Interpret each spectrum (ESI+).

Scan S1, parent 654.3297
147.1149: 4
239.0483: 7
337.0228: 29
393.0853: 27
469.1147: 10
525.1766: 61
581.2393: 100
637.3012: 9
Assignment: [M+NH4]+ of C33H50O8P2, probably CC(C)(C)c1ccc(OP2(=O)OCC3(CO2)COP(=O)(Oc2ccc(C(C)(C)C)cc2C(C)(C)C)OC3)c(C(C)(C)C)c1. Confidence 0.71. It comes off at 20.4 min.
Chance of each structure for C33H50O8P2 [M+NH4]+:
CC(C)(C)c1ccc(OP2(=O)OCC3(CO2)COP(=O)(Oc2ccc(C(C)(C)C)cc2C(C)(C)C)OC3)c(C(C)(C)C)c1, p=0.71
other, p=0.29
Peak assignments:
m/z 393.0853 C15H23O8P2+
m/z 469.1147 C21H27O8P2+
m/z 525.1766 C25H35O8P2+
m/z 581.2393 C29H43O8P2+ (C4H11N lost)
m/z 637.3012 C33H51O8P2+ (NH3 lost)

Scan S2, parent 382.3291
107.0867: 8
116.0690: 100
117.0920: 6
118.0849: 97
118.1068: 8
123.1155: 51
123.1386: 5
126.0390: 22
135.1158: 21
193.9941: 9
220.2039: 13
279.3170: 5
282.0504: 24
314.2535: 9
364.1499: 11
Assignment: Likely formula C23H43NO3 ([M+H]+, ion C23H44NO3+). Confidence 0.74. It comes off at 21.4 min.
Peak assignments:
m/z 116.0690 C5H10NO2+
m/z 118.0849 C5H12NO2+
m/z 123.1155 C9H15+
m/z 135.1158 C10H15+
m/z 220.2039 C15H26N+

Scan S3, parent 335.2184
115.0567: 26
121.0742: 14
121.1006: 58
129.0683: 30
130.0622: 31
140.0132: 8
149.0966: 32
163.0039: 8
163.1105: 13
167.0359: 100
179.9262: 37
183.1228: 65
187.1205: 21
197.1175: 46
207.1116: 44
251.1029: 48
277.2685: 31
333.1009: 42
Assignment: Fragments with one fitting formula: 149.0966 C10H13O+, 121.1006 C9H13+. No confident formula. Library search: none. It comes off at 15.0 min.

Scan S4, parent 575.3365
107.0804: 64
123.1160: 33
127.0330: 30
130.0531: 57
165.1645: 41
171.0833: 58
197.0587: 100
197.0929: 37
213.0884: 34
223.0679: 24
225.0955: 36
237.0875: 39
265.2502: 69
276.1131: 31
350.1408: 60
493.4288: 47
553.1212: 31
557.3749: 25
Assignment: Fragments with one fitting formula: 165.1645 C12H21+, 107.0804 C3H11N2O2+. No confident formula. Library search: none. It comes off at 22.3 min.

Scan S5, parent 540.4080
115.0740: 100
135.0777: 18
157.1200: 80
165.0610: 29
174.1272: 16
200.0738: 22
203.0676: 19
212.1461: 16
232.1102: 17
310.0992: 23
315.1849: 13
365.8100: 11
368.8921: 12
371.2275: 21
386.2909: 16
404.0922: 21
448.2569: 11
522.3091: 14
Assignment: Fragments with one fitting formula: 174.1272 C12H16N+. No confident formula. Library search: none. It comes off at 15.5 min.

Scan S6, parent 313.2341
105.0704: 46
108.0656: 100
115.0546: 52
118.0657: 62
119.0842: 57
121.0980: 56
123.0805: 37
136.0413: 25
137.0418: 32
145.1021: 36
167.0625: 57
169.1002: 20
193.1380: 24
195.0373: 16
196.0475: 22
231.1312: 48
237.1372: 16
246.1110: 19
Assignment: Fragments with one fitting formula: 118.0657 C8H8N+, 105.0704 C8H9+. No confident formula. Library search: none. It comes off at 16.9 min.

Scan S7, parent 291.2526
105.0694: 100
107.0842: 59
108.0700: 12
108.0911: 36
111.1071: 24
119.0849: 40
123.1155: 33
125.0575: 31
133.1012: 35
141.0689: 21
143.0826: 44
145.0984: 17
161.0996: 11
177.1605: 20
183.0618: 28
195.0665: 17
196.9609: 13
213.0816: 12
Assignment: No confident formula. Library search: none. It comes off at 17.0 min.

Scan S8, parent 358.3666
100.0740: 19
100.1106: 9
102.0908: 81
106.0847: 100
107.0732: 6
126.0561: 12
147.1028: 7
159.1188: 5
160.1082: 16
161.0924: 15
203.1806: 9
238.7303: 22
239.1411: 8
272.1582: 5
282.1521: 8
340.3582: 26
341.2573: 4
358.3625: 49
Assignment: Best ion formula, uncertain: C22H48NO2+. Confidence 0.66. It comes off at 18.8 min.
Chance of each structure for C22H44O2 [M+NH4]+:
behenic-acid, CCCCCCCCCCCCCCCCCCCCCC(=O)O, p=0.26
other, p=0.74
Peak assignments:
m/z 100.0740 C5H10NO+
m/z 100.1106 C6H14N+
m/z 102.0908 C5H12NO+
m/z 106.0847 C4H12NO2+
m/z 340.3582 C22H46NO+ (H2O lost)
m/z 358.3625 C22H48NO2+ precursor

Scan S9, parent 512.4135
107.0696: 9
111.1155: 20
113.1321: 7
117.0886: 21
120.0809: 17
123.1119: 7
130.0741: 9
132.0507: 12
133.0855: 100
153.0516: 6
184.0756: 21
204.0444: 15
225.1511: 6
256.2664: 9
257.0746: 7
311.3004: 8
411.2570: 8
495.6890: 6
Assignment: Fragments with one fitting formula: 120.0809 C8H10N+, 113.1321 C8H17+, 111.1155 C8H15+, 107.0696 C4H11O3+. Possible markers: 120.0809 (phenylalanine immonium). No confident formula. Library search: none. It comes off at 19.2 min.

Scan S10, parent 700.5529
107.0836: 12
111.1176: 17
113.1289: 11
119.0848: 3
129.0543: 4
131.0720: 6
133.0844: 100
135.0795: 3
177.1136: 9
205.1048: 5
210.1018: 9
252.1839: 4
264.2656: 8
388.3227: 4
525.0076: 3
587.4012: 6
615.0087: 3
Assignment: Best ion formula, uncertain: C36H78NO11+. A better scan would help confirm this. Confidence 0.60. It comes off at 23.4 min.
Chance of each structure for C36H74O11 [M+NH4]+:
CCCCCCCCCCCCCCCCOCCOCCOCCOCCOCCOCCOCCOCCOCCOCCO, p=0.26
other, p=0.74
Peak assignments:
m/z 111.1176 C8H15+
m/z 133.0844 C6H13O3+
m/z 205.1048 C9H17O5+
m/z 264.2656 C18H34N+

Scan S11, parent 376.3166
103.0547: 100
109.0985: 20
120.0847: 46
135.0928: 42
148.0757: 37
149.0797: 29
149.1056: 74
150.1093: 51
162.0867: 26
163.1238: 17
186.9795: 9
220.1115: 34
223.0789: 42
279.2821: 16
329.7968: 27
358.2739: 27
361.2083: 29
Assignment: Best ion formula, uncertain: C22H43NNaO2+. This ion alone may not settle the call. It comes off at 21.0 min.

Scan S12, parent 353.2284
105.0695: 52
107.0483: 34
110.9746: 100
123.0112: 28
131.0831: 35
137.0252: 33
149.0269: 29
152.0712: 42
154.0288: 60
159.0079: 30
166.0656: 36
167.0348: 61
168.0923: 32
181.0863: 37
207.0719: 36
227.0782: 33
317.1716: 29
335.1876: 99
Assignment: Fragments with one fitting formula: 152.0712 C8H10NO2+, 105.0695 C8H9+. No confident formula. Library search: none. It comes off at 13.3 min.

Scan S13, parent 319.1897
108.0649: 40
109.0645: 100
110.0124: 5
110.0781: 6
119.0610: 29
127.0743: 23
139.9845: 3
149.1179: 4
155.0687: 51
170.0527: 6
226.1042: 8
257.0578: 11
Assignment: Best ion formula, uncertain: C19H27O4+. Confidence 0.75. It comes off at 18.8 min.
Peak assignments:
m/z 109.0645 C7H9O+
m/z 127.0743 C7H11O2+
m/z 149.1179 C7H17O3+
m/z 155.0687 C8H11O3+

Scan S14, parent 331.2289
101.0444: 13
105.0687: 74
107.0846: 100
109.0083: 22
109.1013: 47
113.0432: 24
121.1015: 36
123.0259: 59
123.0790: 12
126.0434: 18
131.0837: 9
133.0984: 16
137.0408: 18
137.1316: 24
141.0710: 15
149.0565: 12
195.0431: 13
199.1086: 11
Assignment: Best ion formula, uncertain: C21H31O3+. Confidence 0.55. It comes off at 16.6 min.
Peak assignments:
m/z 105.0687 C8H9+
m/z 107.0846 C8H11+
m/z 109.1013 C8H13+
m/z 121.1015 C9H13+
m/z 123.0790 C8H11O+
m/z 131.0837 C10H11+
m/z 137.1316 C10H17+

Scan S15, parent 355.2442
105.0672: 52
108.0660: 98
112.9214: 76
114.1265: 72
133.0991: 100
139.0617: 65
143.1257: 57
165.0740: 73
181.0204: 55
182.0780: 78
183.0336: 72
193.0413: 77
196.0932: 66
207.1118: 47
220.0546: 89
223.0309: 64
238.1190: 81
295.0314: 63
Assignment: Fragments with one fitting formula: 114.1265 C7H16N+. No confident formula. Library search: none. It comes off at 13.2 min.

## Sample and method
Species named by the depositors: Environmental
Mass spectrometer: Agilent 6545 LC/Q-TOF
Treatment: Methylprednisolone
Medium: GAM medium
Study: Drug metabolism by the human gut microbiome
